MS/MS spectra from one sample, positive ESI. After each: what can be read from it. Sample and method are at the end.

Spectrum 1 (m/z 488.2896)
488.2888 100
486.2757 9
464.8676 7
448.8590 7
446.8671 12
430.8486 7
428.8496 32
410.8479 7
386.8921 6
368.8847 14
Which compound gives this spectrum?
Ion formula probably C28H39N3NaO3+. This scan alone may not settle the call. Retention time: 301 s.

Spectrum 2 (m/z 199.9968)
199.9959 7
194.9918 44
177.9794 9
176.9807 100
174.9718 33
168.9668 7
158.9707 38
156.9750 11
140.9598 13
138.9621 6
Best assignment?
Likely inorganic or metal-containing ion. This scan alone may not settle the call. Confidence 0.64. Retention time: 311 s.

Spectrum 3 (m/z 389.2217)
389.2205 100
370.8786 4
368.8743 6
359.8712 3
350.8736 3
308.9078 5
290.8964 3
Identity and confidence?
Ion formula probably C23H30N2NaO2+. This scan alone may not settle the call. Retention time: 325 s.

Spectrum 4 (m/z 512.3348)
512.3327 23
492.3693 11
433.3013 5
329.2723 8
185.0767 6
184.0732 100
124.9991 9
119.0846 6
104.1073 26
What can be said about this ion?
Tentatively the lipid LPC 16:0;O (C24H50NO8P, [M+H]+). Confidence 0.95. Retention time: 357 s.

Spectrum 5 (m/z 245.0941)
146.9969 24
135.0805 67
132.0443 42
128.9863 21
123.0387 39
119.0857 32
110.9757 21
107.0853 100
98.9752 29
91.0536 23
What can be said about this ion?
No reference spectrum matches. Formula: undetermined. By mass alone: 135.0805 C9H11O+, 119.0857 C9H11+, 107.0853 C8H11+, 91.0536 C7H7+. Retention time: 344 s.

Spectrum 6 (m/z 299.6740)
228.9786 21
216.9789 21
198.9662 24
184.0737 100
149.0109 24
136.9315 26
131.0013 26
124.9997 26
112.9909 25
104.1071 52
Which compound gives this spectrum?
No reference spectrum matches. Formula: undetermined. Retention time: 422 s.

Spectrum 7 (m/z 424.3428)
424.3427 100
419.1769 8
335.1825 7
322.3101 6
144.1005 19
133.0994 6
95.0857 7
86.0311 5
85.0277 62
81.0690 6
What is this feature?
Ion formula C25H46NO4+; adduct and structure open. This scan alone may not settle the call. Confidence 0.97. Retention time: 396 s.

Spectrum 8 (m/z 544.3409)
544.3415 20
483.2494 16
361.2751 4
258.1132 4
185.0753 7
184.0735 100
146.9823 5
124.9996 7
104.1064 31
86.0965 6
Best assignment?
Probably LPC 20:4, C28H50NO7P, as [M+H]+. Confidence 0.72. Retention time: 375 s.

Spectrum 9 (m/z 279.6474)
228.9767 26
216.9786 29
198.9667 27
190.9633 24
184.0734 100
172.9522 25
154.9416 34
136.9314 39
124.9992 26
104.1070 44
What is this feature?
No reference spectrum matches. Formula: undetermined. Retention time: 373 s.

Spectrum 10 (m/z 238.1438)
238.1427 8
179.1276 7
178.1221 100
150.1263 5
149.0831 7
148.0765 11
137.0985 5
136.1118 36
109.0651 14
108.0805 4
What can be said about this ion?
Peaks explained: 178.1221 C11H16NO+, 136.1118 C9H14N+. Likely formula C13H19NO3 ([M+H]+, ion C13H20NO3+). Confidence 0.86. Retention time: 296 s.

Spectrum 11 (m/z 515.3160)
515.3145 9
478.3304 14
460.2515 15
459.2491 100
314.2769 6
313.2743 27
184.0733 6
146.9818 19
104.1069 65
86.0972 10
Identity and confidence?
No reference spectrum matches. Formula: undetermined. By mass alone: 104.1069 C5H14NO+, 86.0972 C5H12N+. Retention time: 385 s.

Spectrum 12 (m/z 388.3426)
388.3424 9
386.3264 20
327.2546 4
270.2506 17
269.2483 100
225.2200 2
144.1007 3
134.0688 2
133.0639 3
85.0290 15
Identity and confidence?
Ion formula probably C22H46NO4+. This scan alone may not settle the call. Confidence 0.72. Retention time: 388 s.

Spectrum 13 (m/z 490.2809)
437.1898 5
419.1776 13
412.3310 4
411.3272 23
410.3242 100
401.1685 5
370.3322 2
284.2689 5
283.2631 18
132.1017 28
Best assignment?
Assigned ions: 410.3242 C22H45NNaO4+, 283.2631 C18H35O2+, 132.1017 C6H14NO2+. Likely formula C22H45NO7S ([M+Na]+, ion C22H45NNaO7S+). Confidence 0.83. Retention time: 414 s.
Candidates for C22H45NO7S [M+Na]+, with the chance of each: CCCCCCCCCCCCCCCC(=O)OCCN(CCO)CCOS(=O)(=O)O (in silico), p=0.20; other, p=0.80

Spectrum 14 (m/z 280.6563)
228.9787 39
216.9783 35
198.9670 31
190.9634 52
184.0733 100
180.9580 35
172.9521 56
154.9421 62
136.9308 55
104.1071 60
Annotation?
Likely inorganic or metal-containing ion. This scan alone may not settle the call. Confidence 0.78. Retention time: 397 s.

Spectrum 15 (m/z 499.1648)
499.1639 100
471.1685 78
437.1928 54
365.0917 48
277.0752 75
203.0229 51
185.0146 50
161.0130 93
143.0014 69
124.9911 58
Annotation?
Likely metal adduct ion. Confidence 0.78. Retention time: 349 s.

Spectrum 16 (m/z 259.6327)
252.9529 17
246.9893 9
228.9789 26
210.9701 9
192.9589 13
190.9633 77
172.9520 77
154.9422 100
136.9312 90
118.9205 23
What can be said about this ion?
Likely inorganic or metal-containing ion. Confidence 0.80. Retention time: 393 s.

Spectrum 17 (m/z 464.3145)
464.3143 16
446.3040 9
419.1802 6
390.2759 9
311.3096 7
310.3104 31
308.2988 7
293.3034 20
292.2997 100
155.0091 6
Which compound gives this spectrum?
Lipid LPE O-18:2 (C23H46NO6P, [M+H]+); chains and positions are not fixed. This scan alone may not settle the call. Confidence 0.91. Retention time: 403 s.

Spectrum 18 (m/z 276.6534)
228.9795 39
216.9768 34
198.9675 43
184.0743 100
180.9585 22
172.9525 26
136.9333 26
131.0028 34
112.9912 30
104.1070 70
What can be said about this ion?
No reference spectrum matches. Formula: undetermined. Retention time: 384 s.

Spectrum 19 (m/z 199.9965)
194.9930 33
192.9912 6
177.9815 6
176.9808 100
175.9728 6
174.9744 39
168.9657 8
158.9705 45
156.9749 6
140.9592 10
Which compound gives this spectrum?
Likely inorganic or metal-containing ion. This scan alone may not settle the call. Confidence 0.78. Retention time: 358 s.

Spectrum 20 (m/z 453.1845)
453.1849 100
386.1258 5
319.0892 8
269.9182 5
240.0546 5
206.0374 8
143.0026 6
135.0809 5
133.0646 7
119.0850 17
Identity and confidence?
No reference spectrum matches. Formula: undetermined. By mass alone: 135.0809 C9H11O+, 119.0850 C9H11+. Retention time: 342 s.

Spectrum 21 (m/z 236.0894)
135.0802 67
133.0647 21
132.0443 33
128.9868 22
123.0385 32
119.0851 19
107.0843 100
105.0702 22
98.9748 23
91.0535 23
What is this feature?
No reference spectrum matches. Formula: undetermined. By mass alone: 119.0851 C9H11+, 105.0702 C8H9+, 91.0535 C7H7+. Retention time: 345 s.

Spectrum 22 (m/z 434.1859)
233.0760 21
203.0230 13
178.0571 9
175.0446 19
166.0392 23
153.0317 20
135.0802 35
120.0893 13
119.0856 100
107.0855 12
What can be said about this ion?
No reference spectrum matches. Formula: undetermined. By mass alone: 119.0856 C9H11+, 107.0855 C8H11+. Retention time: 344 s.

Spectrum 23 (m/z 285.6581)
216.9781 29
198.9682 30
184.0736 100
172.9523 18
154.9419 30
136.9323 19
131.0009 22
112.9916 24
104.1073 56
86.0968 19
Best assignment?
Likely inorganic or metal-containing ion. This scan alone may not settle the call. Confidence 0.78. Retention time: 385 s.

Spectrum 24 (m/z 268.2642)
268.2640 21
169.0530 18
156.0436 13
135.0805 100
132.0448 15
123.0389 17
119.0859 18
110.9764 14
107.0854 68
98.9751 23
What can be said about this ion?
Ion formula C17H34NO+; adduct and structure open. This scan alone may not settle the call. Retention time: 347 s.

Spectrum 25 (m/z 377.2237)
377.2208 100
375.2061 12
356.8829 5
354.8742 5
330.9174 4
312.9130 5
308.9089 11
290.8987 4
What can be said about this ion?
Ion formula probably C24H29N2O2+. This scan alone may not settle the call. Retention time: 302 s.

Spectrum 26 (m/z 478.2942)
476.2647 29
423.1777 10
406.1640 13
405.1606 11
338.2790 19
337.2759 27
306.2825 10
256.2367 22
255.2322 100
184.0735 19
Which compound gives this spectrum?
Ion formula C23H45NO7P+; adduct and structure open. This scan alone may not settle the call. Retention time: 372 s.

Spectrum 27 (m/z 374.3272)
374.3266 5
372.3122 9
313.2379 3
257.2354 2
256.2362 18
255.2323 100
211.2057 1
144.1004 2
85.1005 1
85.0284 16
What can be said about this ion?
Peaks explained: 255.2323 C16H31O2+, 85.0284 C4H5O2+. Ion formula probably C21H44NO4+. Confidence 0.90. Retention time: 369 s.
Candidates for C21H44NO4 [M]+, with the chance of each: bis(2-hydroxyethyl)-methyl-(2-tetradecanoyloxyethyl)azanium, CCCCCCCCCCCCCC(=O)OCC[N+](C)(CCO)CCO, p=0.10; other, p=0.90

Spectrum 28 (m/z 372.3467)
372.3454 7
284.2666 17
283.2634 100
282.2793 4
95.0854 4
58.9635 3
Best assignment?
Assigned ions: 283.2634 C18H35O2+, 282.2793 C18H36NO+. Likely formula C22H46NO3 ([M]+, ion C22H46NO3+). Confidence 0.71. Retention time: 418 s.
Candidates for C22H46NO3 [M]+, with the chance of each: 2-hexadecanoyloxyethyl-(2-hydroxyethyl)-dimethylazanium, CCCCCCCCCCCCCCCC(=O)OCC[N+](C)(C)CCO, p=0.49; other, p=0.51

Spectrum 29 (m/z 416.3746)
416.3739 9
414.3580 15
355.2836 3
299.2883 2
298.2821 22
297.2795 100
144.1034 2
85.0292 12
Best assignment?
Main product ions: 297.2795 C19H37O2+, 85.0292 C4H5O2+. Ion formula probably C24H50NO4+. Confidence 0.75. Retention time: 427 s.
Candidates for C24H50NO4 [M]+, with the chance of each: CCCCCCCCCCCCCCCCC(=O)OCC[N+](C)(CCO)CCO (in silico), p=0.11; other, p=0.89

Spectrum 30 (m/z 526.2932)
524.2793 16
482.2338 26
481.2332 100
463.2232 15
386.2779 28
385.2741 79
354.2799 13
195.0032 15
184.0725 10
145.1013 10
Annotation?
Ion formula C27H45NO7P+; adduct and structure open. Class: Glycerophospholipids. This scan alone may not settle the call. Confidence 0.98. Retention time: 372 s.

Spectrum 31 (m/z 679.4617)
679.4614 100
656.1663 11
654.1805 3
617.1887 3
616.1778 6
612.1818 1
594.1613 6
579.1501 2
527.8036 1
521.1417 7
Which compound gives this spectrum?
Ion formula probably C33H68NaO12+. This ion alone may not settle the call. Retention time: 355 s.

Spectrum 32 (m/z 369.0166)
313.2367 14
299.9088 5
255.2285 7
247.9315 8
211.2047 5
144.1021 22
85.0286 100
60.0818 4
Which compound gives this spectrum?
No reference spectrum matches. Formula: undetermined. By mass alone: 144.1021 C7H14NO2+, 85.0286 C4H5O2+. Retention time: 370 s.

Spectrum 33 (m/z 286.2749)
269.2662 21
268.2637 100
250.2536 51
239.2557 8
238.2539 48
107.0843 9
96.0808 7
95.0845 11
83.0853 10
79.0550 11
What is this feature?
Peaks explained: 268.2637 C17H34NO+, 250.2536 C17H32N+, 238.2539 C16H32N+. Likely formula C17H35NO2 ([M+H]+, ion C17H36NO2+). Class: Organooxygen compounds. Confidence 0.96. Retention time: 347 s.

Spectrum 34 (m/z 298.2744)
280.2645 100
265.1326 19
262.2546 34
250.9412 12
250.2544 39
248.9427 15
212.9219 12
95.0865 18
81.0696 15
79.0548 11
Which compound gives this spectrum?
Tentatively the lipid SPB 18:2;O2 (C18H35NO2, [M+H]+). This scan alone may not settle the call. Confidence 0.52. Retention time: 340 s.

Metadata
Sample origin: Mus musculus
MS platform: impact
Preparation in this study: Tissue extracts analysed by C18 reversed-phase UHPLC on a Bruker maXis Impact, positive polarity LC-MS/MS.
Run details: material: vagina; method: C18 RP-UHPLC positive maXis Impact
